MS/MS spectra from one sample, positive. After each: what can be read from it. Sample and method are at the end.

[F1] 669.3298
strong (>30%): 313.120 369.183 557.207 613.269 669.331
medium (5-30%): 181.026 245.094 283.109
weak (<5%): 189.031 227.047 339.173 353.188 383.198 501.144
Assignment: Mass differences fit C4H8 to 613.269. Formula candidates: C34H55O9P2+ 0.29. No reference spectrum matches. Retention time: 532 s.

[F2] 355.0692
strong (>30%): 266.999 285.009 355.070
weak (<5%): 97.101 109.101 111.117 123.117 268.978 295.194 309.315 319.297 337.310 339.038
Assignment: Likely siloxane background ion. Retention time: 522 s.

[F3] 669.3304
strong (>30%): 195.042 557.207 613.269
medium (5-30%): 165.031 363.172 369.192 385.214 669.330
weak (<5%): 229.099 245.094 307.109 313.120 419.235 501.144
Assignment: Mass differences fit C4H8 to 613.269. Formula candidates: C34H55O9P2+ 0.29. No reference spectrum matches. Retention time: 561 s.

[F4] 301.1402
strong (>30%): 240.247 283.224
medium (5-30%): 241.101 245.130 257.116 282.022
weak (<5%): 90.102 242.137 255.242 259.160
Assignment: Ion formula probably C16H22NaO4+. Another ion of the same compound would help confirm this. Retention time: 571 s.

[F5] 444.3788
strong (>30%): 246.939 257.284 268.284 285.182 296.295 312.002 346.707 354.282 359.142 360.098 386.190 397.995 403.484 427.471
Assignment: Ion formula probably C24H50N3O4+. This scan alone may not settle the call. Retention time: 592 s.

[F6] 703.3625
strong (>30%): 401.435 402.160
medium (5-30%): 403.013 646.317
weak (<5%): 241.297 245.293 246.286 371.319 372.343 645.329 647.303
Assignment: Ion formula probably C35H59O10P2+. The selected precursor is its M+2 isotope peak. Retention time: 506 s.

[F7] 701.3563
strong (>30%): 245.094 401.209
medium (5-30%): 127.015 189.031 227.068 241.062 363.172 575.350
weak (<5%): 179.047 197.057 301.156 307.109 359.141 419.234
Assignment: Ion formula probably C35H59O10P2+. Retention time: 539 s.
Peaks: m/z 575.350 C33H52O6P+ | m/z 419.234 C24H36O4P+ | m/z 401.209 C20H34O6P+ | m/z 363.172 C20H28O4P+ | m/z 307.109 C16H20O4P+ | m/z 245.094 C11H18O4P+ | m/z 241.062 C11H14O4P+ | m/z 227.068 C7H16O6P+ | m/z 197.057 C6H14O5P+ | m/z 189.031 C7H10O4P+ | m/z 127.015 C2H8O4P+

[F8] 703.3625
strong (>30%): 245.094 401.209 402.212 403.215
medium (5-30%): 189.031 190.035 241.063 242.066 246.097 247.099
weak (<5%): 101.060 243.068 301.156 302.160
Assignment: Ion formula probably C35H59O10P2+. The selected precursor is its M+2 isotope peak. Retention time: 506 s.

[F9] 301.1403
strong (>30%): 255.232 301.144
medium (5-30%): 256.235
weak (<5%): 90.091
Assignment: Ion formula C16H22NaO4+; adduct and structure open. Another ion of the same compound would help confirm this. Retention time: 592 s.

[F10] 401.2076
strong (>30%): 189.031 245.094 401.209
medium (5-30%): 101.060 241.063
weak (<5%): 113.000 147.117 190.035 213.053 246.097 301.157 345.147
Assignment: Formula candidates: C20H34O6P+ 0.65; C25H30NaO3+ 0.20. Under C20H34O6P+: main product ions: 245.094 C11H18O4P+, 241.063 C11H14O4P+, 189.031 C7H10O4P+, 101.060 C5H9O2+. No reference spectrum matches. Retention time: 509 s.

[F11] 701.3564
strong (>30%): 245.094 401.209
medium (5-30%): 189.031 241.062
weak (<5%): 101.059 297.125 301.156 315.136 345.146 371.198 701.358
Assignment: Ion formula probably C35H59O10P2+. Retention time: 521 s.
Peaks: m/z 701.358 precursor | m/z 401.209 C20H34O6P+ | m/z 245.094 C11H18O4P+ | m/z 241.062 C11H14O4P+ | m/z 189.031 C7H10O4P+

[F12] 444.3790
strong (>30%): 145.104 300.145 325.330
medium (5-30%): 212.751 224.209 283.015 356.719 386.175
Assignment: Ion formula probably C24H50N3O4+. This scan alone may not settle the call. Retention time: 581 s.

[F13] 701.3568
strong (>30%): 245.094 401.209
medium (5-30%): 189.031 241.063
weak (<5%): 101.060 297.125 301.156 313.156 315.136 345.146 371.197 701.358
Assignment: Ion formula probably C35H59O10P2+. Retention time: 547 s.
Peaks: m/z 701.358 precursor | m/z 401.209 C20H34O6P+ | m/z 245.094 C11H18O4P+ | m/z 241.063 C11H14O4P+ | m/z 189.031 C7H10O4P+

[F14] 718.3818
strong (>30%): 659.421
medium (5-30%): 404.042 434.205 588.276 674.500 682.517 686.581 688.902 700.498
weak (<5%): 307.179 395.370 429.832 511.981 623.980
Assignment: Ion formula probably C35H62NO10P2+. Another ion of the same compound would help confirm this. Retention time: 510 s.

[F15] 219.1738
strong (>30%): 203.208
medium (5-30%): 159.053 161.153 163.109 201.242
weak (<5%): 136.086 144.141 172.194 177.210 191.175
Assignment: Ion formula probably C15H23O+. Much of the strong signal is not assigned to this ion. Retention time: 553 s.

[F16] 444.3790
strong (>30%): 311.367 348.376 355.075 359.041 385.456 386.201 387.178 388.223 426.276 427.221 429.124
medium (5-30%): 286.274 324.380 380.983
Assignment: Likely siloxane background ion. This scan alone may not settle the call. Retention time: 615 s.

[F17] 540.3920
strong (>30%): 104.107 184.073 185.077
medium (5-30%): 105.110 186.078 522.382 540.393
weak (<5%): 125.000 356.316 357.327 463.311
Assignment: C27H57NO7P+; most likely C27H56NO7P as [M+H]+. No structure assigned. Class: Glycerophospholipids. The selected precursor is its M+2 isotope peak. Retention time: 602 s.

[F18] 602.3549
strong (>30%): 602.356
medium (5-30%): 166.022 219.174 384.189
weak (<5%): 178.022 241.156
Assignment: [M+Na]+ of C34H49N3O5, probably Cn1c(=O)n(Cc2cc(C(C)(C)C)c(O)c(C(C)(C)C)c2)c(=O)n(Cc2cc(C(C)(C)C)c(O)c(C(C)(C)C)c2)c1=O. Retention time: 557 s.
Chance of each structure for C34H49N3O5 [M+Na]+: 77% Cn1c(=O)n(Cc2cc(C(C)(C)C)c(O)c(C(C)(C)C)c2)c(=O)n(Cc2cc(C(C)(C)C)c(O)c(C(C)(C)C)c2)c1=O | 23% other
Peaks: m/z 602.356 precursor | m/z 384.189 C19H27N3NaO4+ | m/z 241.156 C15H22NaO+ | m/z 219.174 C15H23O+ (*Cc1cc(C(C)(C)C)c(O)c(C(C)(C)C)c1) | m/z 166.022 C4H5N3NaO3+

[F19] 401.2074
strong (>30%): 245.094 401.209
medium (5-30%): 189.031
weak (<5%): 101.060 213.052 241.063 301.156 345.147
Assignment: Formula candidates: C20H34O6P+ 0.51. Under C20H34O6P+: peaks explained: 301.156 C15H26O4P+, 245.094 C11H18O4P+, 241.063 C11H14O4P+, 189.031 C7H10O4P+, 101.060 C5H9O2+. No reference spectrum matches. Retention time: 518 s.

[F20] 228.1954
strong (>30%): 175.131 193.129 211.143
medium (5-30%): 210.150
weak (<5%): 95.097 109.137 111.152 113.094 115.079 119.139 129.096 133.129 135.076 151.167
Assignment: Ion formula probably C13H26NO2+. This scan alone may not settle the call. Much of the strong signal is not assigned to this ion. Retention time: 625 s.

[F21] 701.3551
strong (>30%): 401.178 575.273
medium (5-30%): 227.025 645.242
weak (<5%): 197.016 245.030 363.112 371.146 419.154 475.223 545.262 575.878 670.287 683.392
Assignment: Ion formula probably C35H59O10P2+. This scan alone may not settle the call. Much of the strong signal is not assigned to this ion. Retention time: 531 s.

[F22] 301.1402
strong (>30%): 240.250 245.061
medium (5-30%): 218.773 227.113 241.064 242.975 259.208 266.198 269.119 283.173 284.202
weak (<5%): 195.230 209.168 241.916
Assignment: Ion formula C16H22NaO4+; adduct and structure open. Another ion of the same compound would help confirm this. Retention time: 626 s.

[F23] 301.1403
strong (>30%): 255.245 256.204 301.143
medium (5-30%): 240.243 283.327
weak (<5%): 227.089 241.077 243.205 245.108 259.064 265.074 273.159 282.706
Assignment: Ion formula probably C16H22NaO4+. This scan alone may not settle the call. Retention time: 593 s.

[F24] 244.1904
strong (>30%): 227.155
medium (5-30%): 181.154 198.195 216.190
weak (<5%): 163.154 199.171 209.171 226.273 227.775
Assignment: Ion formula C13H26NO3+; adduct and structure open. This scan alone may not settle the call. Much of the strong signal is not assigned to this ion. Retention time: 618 s.

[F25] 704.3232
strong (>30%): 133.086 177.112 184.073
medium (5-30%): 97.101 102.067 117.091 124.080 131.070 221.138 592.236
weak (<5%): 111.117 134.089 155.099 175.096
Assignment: Small ions: 133.086 C6H13O3+, 131.070 C6H11O3+, 117.091 C6H13O2+, 97.101 C7H13+. No confident formula. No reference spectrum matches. Retention time: 600 s.

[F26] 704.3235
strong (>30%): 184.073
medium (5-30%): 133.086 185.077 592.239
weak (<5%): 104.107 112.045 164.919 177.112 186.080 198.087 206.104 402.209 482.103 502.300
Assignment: Small ions: 133.086 C6H13O3+. No confident formula. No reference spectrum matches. Retention time: 610 s.

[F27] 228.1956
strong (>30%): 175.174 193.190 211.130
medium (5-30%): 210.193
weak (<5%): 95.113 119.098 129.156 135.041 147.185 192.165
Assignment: Ion formula C13H26NO2+; adduct and structure open. This scan alone may not settle the call. Much of the strong signal is not assigned to this ion. Retention time: 597 s.

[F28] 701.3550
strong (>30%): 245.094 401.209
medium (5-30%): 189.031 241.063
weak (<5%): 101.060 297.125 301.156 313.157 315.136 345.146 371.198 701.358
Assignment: Ion formula probably C35H59O10P2+. Retention time: 512 s.
Peaks: m/z 701.358 precursor | m/z 401.209 C20H34O6P+ | m/z 245.094 C11H18O4P+ | m/z 241.063 C11H14O4P+ | m/z 189.031 C7H10O4P+

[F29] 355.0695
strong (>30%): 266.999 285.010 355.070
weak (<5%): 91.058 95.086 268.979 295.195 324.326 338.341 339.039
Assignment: Likely siloxane background ion. Retention time: 619 s.

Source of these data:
Mass spectrometer: LTQ Velos ETD
Sample metadata: method: lipidomics LC-MS/MS positive mode; run type: pooled QC
Project: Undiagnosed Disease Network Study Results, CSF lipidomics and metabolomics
